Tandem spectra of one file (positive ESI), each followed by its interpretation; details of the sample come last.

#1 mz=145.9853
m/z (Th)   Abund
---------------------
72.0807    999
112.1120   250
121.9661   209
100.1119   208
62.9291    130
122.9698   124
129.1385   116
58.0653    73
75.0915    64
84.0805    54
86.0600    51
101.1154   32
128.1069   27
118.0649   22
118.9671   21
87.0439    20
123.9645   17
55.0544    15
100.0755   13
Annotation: No confident match or formula. Elutes at 62 s.

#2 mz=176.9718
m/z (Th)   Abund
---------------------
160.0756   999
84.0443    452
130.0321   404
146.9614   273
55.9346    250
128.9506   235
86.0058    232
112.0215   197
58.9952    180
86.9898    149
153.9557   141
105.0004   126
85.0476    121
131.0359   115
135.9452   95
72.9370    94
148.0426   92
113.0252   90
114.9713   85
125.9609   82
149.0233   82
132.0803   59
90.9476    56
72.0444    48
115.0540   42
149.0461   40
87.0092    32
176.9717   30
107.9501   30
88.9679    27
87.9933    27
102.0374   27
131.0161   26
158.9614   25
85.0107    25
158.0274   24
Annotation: Probably not a sample metabolite as such: iron adduct ion, FeC3H7NO4+. This scan alone may not settle the call. (p = 0.92). Elutes at 68 s.

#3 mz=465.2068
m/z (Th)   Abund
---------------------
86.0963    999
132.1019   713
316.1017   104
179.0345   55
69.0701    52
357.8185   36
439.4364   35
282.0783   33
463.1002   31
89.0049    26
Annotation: Candidate ion formulas, none certain: C19H33N2O11+, score 0.59. If right, neutral C19H32N2O11, [M+H]+. If C19H33N2O11+: main product ions: 316.1017 C13H18NO8+, 179.0345 C9H7O4+, 132.1019 C6H14NO2+, 86.0963 C5H12N+, 69.0701 C5H9+. Elutes at 65 s.

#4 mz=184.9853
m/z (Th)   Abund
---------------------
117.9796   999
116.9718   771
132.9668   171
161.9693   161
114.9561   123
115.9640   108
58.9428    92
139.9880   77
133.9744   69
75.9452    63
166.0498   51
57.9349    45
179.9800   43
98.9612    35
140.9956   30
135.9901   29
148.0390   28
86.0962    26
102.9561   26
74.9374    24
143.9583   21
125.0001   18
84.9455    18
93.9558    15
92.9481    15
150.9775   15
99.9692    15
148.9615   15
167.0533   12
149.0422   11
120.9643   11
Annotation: Reads as inorganic or metal-containing ion. (p = 0.80). Elutes at 63 s.

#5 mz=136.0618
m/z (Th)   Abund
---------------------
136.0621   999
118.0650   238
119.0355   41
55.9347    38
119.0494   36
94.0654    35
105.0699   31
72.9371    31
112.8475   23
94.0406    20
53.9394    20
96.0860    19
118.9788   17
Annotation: Ion formula C5H6N5+; adduct and structure open. Elutes at 73 s.

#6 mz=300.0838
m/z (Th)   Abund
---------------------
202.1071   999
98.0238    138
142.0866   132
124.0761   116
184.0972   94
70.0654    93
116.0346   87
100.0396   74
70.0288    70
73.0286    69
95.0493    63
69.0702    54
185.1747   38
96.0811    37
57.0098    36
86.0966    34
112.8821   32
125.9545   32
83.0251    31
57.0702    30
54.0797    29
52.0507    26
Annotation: [M+H]+ of C9H18NO8P, probably Phosphopantothenic acid, CC(C)(COP(=O)(O)O)C(O)C(=O)NCCC(=O)O. Likely class: Carboxylic acids and derivatives. (p = 0.81). Elutes at 67 s.
Structure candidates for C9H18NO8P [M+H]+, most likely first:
Phosphopantothenic acid, CC(C)(COP(=O)(O)O)C(O)C(=O)NCCC(=O)O, p=0.81
something else, p=0.19
Fragment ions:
m/z 202.1071 C9H16NO4+ (*CC(C)(C)C(O)C(=O)NCCC(=O)O)
m/z 142.0866 C7H12NO2+ loss of C2H7O6P
m/z 124.0761 C7H10NO+ loss of C2H9O7P
m/z 116.0346 C4H6NO3+ (*C(=O)NCCC(=O)O)
m/z 100.0396 C4H6NO2+
m/z 98.0238 C4H4NO2+
m/z 95.0493 C6H7O+
m/z 73.0286 C3H5O2+
m/z 70.0654 C4H8N+
m/z 70.0288 C3H4NO+
m/z 69.0702 C5H9+

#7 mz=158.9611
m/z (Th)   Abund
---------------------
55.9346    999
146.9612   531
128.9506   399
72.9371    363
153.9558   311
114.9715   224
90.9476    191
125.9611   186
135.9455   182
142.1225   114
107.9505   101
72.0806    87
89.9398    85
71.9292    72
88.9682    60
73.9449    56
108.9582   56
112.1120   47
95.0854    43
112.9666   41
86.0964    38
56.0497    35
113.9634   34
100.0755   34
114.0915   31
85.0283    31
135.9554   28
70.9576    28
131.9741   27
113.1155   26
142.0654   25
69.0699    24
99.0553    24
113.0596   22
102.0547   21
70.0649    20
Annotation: Reads as inorganic or metal-containing ion. (p = 0.80). Elutes at 68 s.

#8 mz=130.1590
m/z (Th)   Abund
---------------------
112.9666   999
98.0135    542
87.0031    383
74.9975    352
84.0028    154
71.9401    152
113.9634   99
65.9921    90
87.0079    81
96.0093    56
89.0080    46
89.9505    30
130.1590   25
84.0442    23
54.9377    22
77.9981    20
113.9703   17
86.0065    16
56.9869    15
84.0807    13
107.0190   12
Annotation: Ion formula probably C8H20N+. This scan alone may not settle the call. Some main peaks are unassigned, so the spectrum may be mixed. Elutes at 62 s.

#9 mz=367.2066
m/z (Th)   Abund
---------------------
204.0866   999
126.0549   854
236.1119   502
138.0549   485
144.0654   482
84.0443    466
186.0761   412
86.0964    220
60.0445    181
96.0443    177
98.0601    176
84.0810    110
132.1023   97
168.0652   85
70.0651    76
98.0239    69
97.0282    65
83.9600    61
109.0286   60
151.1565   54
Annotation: Ion formula probably C14H28N6NaO4+. This ion alone may not settle the call. (p = 0.64). Elutes at 64 s.
Fragment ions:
m/z 236.1119 C8H15N5NaO2+ loss of C6H13NO2
m/z 204.0866 C9H13N2NaO2+•
m/z 186.0761 C8H12NO4+ loss of C6H16N5Na
m/z 168.0652 C8H10NO3+ loss of C6H18N5NaO
m/z 144.0654 C6H10NO3+
m/z 138.0549 C7H8NO2+
m/z 132.1023 C6H14NO2+
m/z 126.0549 C6H8NO2+
m/z 109.0286 C6H5O2+
m/z 98.0601 C5H8NO+
m/z 98.0239 C4H4NO2+
m/z 97.0282 C5H5O2+
m/z 96.0443 C5H6NO+
m/z 86.0964 C5H12N+
m/z 84.0810 C5H10N+
m/z 84.0443 C4H6NO+
m/z 70.0651 C4H8N+
m/z 60.0445 C2H6NO+

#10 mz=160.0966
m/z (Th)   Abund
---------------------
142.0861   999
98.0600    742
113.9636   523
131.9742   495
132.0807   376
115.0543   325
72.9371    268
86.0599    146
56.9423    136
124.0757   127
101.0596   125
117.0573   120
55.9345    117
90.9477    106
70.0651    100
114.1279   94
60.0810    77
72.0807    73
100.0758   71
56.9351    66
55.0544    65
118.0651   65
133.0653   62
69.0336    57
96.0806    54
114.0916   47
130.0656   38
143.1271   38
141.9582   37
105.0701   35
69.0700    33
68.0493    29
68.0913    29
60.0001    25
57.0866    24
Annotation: C7H14NO3+; most likely C7H13NO3 as [M+H]+. No structure assigned. Elutes at 68 s.

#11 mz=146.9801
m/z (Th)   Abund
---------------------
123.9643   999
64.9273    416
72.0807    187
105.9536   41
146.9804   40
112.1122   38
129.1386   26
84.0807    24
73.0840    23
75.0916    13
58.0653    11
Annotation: Reads as inorganic or metal-containing ion. This scan alone may not settle the call. (p = 0.78). Elutes at 62 s.

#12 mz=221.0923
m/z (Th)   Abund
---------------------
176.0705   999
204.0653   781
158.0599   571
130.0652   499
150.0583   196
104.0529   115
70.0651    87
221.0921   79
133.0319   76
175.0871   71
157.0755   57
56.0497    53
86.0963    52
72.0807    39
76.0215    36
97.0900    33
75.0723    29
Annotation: [M+H]+ of C11H12N2O3; best candidate, uncertain: Oxindolylalanine, NC(CC1C(=O)Nc2ccccc21)C(=O)O. (p = 0.59). Elutes at 66 s.
Structure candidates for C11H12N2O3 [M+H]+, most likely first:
Oxindolylalanine, NC(CC1C(=O)Nc2ccccc21)C(=O)O, p=0.59
2-amino-3-(5-hydroxy-1H-indol-4-yl)propanoic acid, NC(Cc1c(O)ccc2[nH]ccc12)C(=O)O, p=0.04
3-(4-oxo-2,3-dihydro-1H-quinazolin-2-yl)propanoic acid, O=C(O)CCC1NC(=O)c2ccccc2N1, p=0.03
something else, p=0.34
Fragment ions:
m/z 221.0921 precursor
m/z 204.0653 C11H10NO3+ loss of NH3
m/z 176.0705 C10H10NO2+ loss of CH3NO
m/z 175.0871 C10H11N2O+ loss of CH2O2
m/z 158.0599 C10H8NO+ loss of CH5NO2
m/z 157.0755 C10H9N2+ loss of CH2O2 + H2O
m/z 130.0652 C9H8N+ loss of C2H5NO3
m/z 70.0651 C4H8N+ loss of C7H5NO3
m/z 56.0497 C3H6N+ loss of C8H7NO3

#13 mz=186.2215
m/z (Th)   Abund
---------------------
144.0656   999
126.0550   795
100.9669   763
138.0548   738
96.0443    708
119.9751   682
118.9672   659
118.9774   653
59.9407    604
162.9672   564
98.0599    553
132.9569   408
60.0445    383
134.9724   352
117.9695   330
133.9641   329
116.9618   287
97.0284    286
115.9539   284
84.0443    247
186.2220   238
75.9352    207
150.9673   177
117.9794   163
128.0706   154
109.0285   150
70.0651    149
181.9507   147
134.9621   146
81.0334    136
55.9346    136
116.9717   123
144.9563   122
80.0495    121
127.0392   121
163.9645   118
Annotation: Ion formula probably C12H28N+. Some main peaks are unassigned, so the spectrum may be mixed. Elutes at 63 s.

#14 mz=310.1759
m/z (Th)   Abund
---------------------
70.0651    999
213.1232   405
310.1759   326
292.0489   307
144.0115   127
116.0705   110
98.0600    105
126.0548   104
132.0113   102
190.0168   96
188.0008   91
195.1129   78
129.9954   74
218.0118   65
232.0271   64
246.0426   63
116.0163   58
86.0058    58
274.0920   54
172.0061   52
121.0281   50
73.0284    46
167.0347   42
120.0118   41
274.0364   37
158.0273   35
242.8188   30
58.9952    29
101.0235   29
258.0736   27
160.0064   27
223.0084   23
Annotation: [M+H]+ of C15H23N3O4; probably Pro-Pro-Pro, O=C(O)C1CCCN1C(=O)C1CCCN1C(=O)C1CCCN1 or a near isomer. Likely class: Polypeptides. (p = 0.75). Elutes at 74 s.
Structure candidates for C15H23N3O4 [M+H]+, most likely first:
Pro-Pro-Pro, O=C(O)C1CCCN1C(=O)C1CCCN1C(=O)C1CCCN1, p=0.75
something else, p=0.25
Fragment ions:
m/z 310.1759 precursor
m/z 213.1232 C10H17N2O3+ loss of C5H7NO
m/z 195.1129 C10H15N2O2+ loss of C5H9NO2
m/z 126.0548 C6H8NO2+ loss of C9H16N2O2
m/z 121.0281 C7H5O2+ loss of C8H19N3O2
m/z 116.0705 C5H10NO2+ loss of C10H14N2O2
m/z 98.0600 C5H8NO+
m/z 73.0284 C3H5O2+
m/z 70.0651 C4H8N+

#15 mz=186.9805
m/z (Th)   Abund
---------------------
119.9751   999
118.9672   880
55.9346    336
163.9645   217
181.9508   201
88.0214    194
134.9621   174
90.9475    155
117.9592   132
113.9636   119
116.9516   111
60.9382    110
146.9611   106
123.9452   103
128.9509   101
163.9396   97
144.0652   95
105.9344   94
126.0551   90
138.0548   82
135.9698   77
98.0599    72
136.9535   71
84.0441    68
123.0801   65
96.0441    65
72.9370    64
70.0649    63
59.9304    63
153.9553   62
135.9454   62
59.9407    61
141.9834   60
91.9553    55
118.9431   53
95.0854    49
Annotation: Reads as inorganic or metal-containing ion. (p = 0.80). Elutes at 63 s.

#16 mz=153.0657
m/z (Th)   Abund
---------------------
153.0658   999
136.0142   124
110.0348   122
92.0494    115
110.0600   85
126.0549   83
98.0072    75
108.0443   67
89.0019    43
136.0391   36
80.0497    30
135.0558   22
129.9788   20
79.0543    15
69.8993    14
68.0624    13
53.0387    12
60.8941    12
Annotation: Ion formula C7H9N2O2+; adduct and structure open. (p = 1.00). Elutes at 65 s.
Fragment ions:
m/z 153.0658 precursor
m/z 136.0391 C7H6NO2+ loss of NH3
m/z 135.0558 C7H7N2O+ loss of H2O
m/z 126.0549 C6H8NO2+ loss of HCN
m/z 110.0600 C6H8NO+ loss of HNCO
m/z 108.0443 C6H6NO+ loss of CH3NO
m/z 92.0494 C6H6N+ loss of CH3NO2
m/z 80.0497 C5H6N+ loss of C2H3NO2
m/z 79.0543 C6H7+ loss of CH2N2O2
m/z 53.0387 C4H5+ loss of C3H4N2O2

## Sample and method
Source: Mus musculus
Acquired on: Q Exactive
This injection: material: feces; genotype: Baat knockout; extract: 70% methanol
Study: BAAT knockout mouse metabolome
Tags: Mouse, bile acid, BAAT
Accession: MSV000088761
